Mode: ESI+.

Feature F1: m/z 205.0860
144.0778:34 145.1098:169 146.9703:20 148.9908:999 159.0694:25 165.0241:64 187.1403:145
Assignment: Likely inorganic or metal-containing ion. This scan alone may not settle the call. Estimated probability 0.78. Observed at 96 s.

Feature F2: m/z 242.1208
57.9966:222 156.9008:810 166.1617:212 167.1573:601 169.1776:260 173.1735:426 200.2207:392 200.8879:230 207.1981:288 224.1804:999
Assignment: Tentative composition C12H20NO2S+. This scan alone may not settle the call. Much of the strong signal is not assigned to this ion. Observed at 99 s.

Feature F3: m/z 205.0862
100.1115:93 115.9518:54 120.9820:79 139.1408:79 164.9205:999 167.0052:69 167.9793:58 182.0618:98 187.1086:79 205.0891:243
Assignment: Likely inorganic or metal-containing ion. This scan alone may not settle the call. Estimated probability 0.78. Observed at 106 s.

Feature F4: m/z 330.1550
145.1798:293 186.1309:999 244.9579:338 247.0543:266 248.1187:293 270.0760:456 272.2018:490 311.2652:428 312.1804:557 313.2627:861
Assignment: Unassigned. Observed at 120 s.

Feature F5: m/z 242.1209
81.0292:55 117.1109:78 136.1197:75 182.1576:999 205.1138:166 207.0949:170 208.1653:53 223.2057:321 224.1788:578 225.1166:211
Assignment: Tentative composition C12H20NO2S+. This scan alone may not settle the call. Much of the strong signal is not assigned to this ion. Observed at 121 s.

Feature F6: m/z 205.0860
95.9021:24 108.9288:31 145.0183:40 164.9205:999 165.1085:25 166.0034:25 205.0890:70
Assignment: Likely inorganic or metal-containing ion. This scan alone may not settle the call. Estimated probability 0.78. Observed at 149 s.

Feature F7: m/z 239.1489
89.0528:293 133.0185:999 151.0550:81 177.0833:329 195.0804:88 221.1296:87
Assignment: The ion is C10H23O6+. This scan alone may not settle the call. Much of the strong signal is not assigned to this ion. Observed at 152 s.

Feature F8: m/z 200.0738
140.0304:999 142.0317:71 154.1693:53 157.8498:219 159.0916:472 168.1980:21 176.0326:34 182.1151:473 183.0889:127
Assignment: Tentative composition C9H14NO2S+. Much of the strong signal is not assigned to this ion. Observed at 157 s.

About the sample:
MS platform: LTQ Velos ETD
Study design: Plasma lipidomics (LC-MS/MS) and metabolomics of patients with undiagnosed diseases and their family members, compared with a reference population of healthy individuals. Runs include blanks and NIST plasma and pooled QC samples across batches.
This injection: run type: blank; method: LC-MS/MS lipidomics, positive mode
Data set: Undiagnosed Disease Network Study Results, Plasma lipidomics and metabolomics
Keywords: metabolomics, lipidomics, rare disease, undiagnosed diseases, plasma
